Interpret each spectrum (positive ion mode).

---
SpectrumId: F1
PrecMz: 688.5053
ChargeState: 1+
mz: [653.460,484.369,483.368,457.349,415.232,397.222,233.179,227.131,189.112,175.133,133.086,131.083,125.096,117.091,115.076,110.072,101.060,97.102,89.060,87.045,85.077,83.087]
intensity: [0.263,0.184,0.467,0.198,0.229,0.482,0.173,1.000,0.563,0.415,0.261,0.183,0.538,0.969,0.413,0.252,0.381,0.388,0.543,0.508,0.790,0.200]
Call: By mass alone: 117.091 C6H13O2+, 89.060 C4H9O2+, 85.077 C4H9N2+. Often a marker: 89.060 (polyethylene glycol unit); isomers are possible. Formula: undetermined. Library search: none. Observed at 360 s.

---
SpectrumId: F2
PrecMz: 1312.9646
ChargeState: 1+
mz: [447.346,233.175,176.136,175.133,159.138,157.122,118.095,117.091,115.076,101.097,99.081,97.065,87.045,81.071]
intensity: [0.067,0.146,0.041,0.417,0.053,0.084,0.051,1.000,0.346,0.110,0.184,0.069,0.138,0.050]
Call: [M+NH4]+ of C66H134O23; best candidate, uncertain: CC(O)COC(C)COC(C)COC(C)COC(C)COC(C)COC(C)COC(C)COC(C)COC(C)COC(C)COC(C)COC(C)COC(C)COC(C)COC(C)COC(C)COC(C)COC(C)COC(C)COC(C)COC(C)CO. Observed at 362 s.
Chance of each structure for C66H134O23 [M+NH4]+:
  CC(O)COC(C)COC(C)COC(C)COC(C)COC(C)COC(C)COC(C)COC(C)COC(C)COC(C)COC(C)COC(C)COC(C)COC(C)COC(C)COC(C)COC(C)COC(C)COC(C)COC(C)COC(C)CO (64%)
  other (36%)

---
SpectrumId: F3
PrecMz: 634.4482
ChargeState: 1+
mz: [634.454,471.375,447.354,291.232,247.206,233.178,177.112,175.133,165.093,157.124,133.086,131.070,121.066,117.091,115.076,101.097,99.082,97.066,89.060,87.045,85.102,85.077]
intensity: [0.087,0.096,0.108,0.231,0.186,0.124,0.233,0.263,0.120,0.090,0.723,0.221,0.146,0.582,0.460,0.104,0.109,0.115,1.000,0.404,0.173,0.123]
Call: Ion formula probably C31H65NNaO10+. This ion alone may not settle the call. Observed at 370 s.

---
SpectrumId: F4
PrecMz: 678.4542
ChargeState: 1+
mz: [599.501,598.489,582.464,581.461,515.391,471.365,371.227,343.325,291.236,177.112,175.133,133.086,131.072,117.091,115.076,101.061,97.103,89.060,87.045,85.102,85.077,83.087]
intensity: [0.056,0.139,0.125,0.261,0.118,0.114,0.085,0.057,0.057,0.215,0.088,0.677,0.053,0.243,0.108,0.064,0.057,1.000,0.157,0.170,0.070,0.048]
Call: Neutral losses: HPO3 to 598.489. By mass alone: 117.091 C6H13O2+, 89.060 C4H9O2+, 85.102 C6H13+. Often a marker: 89.060 (polyethylene glycol unit); isomers are possible. Formula: undetermined. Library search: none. Observed at 379 s.

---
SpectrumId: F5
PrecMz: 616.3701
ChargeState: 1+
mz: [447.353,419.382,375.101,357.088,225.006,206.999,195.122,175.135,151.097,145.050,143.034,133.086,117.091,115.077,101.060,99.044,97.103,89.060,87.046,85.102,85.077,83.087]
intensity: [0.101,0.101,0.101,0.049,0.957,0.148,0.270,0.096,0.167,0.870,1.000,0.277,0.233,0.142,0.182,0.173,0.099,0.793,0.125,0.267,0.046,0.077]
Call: Ion C28H58NO11S+, likely [M+NH4]+ of C28H54O11S; structure open. Likely class: Fatty Acyls. Observed at 387 s.

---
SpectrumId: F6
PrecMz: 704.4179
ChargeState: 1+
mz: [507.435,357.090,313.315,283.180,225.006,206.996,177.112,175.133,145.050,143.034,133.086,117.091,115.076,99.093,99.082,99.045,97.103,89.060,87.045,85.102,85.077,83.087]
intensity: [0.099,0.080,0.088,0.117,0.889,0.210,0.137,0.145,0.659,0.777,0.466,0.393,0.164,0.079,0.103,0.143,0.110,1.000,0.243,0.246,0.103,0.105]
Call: By mass alone: 117.091 C6H13O2+, 89.060 C4H9O2+, 85.102 C6H13+. Often a marker: 89.060 (polyethylene glycol unit); isomers are possible. Formula: undetermined. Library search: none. Observed at 389 s.

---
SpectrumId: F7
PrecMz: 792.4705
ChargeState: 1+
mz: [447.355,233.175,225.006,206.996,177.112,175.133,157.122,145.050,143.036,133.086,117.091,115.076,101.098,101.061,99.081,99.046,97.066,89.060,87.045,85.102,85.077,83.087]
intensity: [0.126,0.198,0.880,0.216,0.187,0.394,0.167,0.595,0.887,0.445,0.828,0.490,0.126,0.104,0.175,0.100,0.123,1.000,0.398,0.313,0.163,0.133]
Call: By mass alone: 117.091 C6H13O2+, 115.076 C6H11O2+, 89.060 C4H9O2+. Often a marker: 89.060 (polyethylene glycol unit); isomers are possible. Formula: undetermined. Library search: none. Observed at 392 s.

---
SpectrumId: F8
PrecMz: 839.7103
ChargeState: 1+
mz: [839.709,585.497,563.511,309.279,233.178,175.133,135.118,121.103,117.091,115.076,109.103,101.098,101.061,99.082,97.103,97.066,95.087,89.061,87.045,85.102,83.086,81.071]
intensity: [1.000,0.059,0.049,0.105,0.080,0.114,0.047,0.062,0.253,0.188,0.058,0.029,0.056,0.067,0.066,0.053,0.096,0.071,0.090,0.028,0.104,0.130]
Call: Ion formula C52H96NaO6+; adduct and structure open. This ion alone may not settle the call. Observed at 440 s.

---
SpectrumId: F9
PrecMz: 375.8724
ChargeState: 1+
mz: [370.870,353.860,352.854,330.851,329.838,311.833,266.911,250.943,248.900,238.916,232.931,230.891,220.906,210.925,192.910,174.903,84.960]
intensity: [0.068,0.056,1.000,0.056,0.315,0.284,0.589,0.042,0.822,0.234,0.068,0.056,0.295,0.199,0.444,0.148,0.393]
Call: Reads as inorganic or metal-containing ion. Observed at 476 s.

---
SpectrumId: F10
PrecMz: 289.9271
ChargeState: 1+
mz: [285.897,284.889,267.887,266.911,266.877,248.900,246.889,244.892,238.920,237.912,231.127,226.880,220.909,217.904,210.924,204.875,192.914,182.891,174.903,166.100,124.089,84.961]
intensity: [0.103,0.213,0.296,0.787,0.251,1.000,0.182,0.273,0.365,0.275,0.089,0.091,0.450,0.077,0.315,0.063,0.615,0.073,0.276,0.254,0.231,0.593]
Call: Reads as inorganic or metal-containing ion. Observed at 481 s.

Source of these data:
Listed for the study as a whole: Homo sapiens, environmental samples
Acquired on: Orbitrap (Q-Exactive)
Preparation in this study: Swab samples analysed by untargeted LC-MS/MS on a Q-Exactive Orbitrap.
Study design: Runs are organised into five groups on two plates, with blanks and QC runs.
Material: swab
